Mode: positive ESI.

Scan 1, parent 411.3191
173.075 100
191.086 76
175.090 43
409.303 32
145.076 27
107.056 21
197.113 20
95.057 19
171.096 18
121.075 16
No formula scored well. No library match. It comes off at 380 s.

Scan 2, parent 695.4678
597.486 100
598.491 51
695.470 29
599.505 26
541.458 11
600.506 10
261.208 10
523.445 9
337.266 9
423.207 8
Ion formula probably C39H68O8P+. It comes off at 418 s.
Peaks: 597.486 = C39H65O4+ loss of H3PO4; 599.505 = C39H67O4+ loss of HO4P; 695.470 = C39H68O8P+ precursor

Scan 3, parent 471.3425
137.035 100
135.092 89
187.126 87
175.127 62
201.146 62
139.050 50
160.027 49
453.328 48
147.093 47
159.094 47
Fragments with one fitting formula: 139.050 C6H7N2O2+, 135.092 C8H11N2+. No formula scored well. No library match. It comes off at 376 s.

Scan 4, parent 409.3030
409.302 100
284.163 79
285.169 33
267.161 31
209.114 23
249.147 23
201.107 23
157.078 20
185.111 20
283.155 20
No formula scored well. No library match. It comes off at 374 s.

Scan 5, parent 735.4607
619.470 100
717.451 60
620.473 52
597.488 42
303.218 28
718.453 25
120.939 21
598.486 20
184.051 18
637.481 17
Ion formula probably C39H69NaO9P+. This scan alone may not settle the call. It comes off at 418 s.

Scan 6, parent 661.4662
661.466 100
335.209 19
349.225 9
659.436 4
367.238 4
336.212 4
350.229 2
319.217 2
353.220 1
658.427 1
No formula scored well. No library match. It comes off at 359 s.

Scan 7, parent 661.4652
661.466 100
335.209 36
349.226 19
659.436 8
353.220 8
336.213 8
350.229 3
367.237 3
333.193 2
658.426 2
Tentative formulas, best first: C34H65N2O10+, score 0.15. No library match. It comes off at 362 s.

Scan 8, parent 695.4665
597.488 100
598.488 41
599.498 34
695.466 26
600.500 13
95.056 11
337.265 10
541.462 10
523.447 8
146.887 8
Probably PA 34:2, C37H69O8P, as [M+Na]+. This scan alone may not settle the call. It comes off at 419 s.
Peaks: 597.488 = C37H66NaO4+ loss of H3PO4; 599.498 = C37H68NaO4+ loss of HO4P; 695.466 = C37H69NaO8P+ precursor

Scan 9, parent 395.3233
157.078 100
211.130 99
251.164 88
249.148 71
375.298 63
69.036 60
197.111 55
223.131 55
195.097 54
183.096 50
No formula scored well. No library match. It comes off at 354 s.

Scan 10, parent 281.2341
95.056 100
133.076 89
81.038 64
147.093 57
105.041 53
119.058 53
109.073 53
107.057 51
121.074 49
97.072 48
No formula scored well. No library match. It comes off at 361 s.

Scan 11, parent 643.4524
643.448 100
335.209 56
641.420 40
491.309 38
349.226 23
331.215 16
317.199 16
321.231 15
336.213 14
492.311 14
No formula scored well. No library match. It comes off at 386 s.

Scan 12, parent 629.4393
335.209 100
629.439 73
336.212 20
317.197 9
Tentative formulas, best first: C33H61N2O9+, score 0.27. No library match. It comes off at 372 s.

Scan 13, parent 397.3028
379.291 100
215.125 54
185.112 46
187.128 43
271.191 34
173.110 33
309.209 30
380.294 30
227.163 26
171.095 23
Precursor loses H2O to 379.291. No formula scored well. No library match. It comes off at 364 s.

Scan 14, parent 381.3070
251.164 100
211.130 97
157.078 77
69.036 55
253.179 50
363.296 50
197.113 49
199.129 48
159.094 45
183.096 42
Precursor loses H2O to 363.296. No formula scored well. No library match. It comes off at 382 s.

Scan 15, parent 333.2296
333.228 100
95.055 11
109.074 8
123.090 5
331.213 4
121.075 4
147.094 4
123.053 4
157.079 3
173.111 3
No formula scored well. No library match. It comes off at 357 s.

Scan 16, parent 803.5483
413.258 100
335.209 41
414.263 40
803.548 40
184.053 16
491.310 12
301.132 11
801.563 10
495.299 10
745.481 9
Ion formula probably C48H76NaO8+. It comes off at 406 s.

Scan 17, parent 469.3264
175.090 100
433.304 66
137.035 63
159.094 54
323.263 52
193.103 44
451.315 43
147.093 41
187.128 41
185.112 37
Precursor loses H2O to 451.315, 2 H2O to 433.304. No formula scored well. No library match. It comes off at 352 s.

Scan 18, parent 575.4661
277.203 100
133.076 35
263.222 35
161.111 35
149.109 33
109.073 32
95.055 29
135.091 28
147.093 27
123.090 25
Fragments with one fitting formula: 135.091 C8H11N2+, 133.076 C8H9N2+. No formula scored well. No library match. It comes off at 400 s.

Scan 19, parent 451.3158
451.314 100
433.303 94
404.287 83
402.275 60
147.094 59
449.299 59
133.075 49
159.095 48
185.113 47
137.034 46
Precursor loses H2O to 433.303. Fragments with one fitting formula: 133.075 C8H9N2+. No formula scored well. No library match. It comes off at 358 s.

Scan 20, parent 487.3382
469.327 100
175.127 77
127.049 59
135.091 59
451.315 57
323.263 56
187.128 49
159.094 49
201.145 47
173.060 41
Precursor loses H2O to 469.327, 2 H2O to 451.315. Fragments with one fitting formula: 135.091 C8H11N2+, 127.049 C5H7N2O2+. No formula scored well. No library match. It comes off at 345 s.

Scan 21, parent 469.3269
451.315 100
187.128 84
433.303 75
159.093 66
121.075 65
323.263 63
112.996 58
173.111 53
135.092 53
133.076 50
Precursor loses H2O to 451.315, 2 H2O to 433.303. Fragments with one fitting formula: 135.092 C8H11N2+, 133.076 C8H9N2+. No formula scored well. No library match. It comes off at 357 s.

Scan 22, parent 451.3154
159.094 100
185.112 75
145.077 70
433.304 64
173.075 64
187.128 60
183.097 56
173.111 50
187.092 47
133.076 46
Precursor loses H2O to 433.304. Fragments with one fitting formula: 133.076 C8H9N2+. No formula scored well. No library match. It comes off at 352 s.

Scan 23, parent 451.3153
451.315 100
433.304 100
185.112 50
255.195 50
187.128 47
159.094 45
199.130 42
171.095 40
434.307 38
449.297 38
Precursor loses H2O to 433.304. No formula scored well. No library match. It comes off at 356 s.

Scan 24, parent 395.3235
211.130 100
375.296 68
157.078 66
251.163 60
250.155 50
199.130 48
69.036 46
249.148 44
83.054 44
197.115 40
No formula scored well. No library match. It comes off at 391 s.

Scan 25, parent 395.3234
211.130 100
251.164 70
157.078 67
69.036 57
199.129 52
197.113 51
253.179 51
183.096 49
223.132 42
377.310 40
No formula scored well. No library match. It comes off at 395 s.

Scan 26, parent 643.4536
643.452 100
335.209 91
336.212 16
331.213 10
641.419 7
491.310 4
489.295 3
Ion formula probably C37H64NaO7+. This scan alone may not settle the call. It comes off at 399 s.

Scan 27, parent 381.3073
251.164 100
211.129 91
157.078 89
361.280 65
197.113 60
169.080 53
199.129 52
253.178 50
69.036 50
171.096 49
No formula scored well. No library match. It comes off at 380 s.

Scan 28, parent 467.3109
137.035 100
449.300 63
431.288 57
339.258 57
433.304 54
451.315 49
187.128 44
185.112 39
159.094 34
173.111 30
Precursor loses H2O to 449.300, 2 H2O to 431.288. No formula scored well. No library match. It comes off at 343 s.

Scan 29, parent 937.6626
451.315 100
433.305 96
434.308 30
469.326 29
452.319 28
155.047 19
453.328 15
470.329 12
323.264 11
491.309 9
Ion formula probably C60H89O8+. Another ion of the same compound would help confirm this. Much of the strong signal is not assigned to this ion. It comes off at 351 s.

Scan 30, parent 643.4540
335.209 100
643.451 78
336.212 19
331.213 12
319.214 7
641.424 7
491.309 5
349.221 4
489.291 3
Ion formula probably C37H64NaO7+. This scan alone may not settle the call. It comes off at 401 s.

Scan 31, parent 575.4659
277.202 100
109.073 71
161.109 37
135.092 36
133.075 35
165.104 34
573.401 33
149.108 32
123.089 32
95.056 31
Fragments with one fitting formula: 135.092 C8H11N2+. No formula scored well. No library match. It comes off at 401 s.

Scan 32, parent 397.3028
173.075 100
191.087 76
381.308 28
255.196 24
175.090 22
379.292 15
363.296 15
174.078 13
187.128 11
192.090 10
Precursor loses H2O to 379.292. No formula scored well. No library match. It comes off at 367 s.

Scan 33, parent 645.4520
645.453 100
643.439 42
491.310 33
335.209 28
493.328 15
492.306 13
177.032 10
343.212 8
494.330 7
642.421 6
No formula scored well. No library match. It comes off at 410 s.

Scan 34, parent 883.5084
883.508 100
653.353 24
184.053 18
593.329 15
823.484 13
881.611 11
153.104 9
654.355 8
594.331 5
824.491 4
Precursor loses C2H4O2 to 823.484. No formula scored well. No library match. It comes off at 398 s.

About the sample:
Source: Atheniella adonia
MS platform: impact HD
Material: mushroom fruiting body tissue
Setting: wild collected, mushroom festival, rural
Extract: methanol
Data set: Mount Pisgah Mushrooms 2019 Samples
Tags: Mushrooms, Mount Pisgah
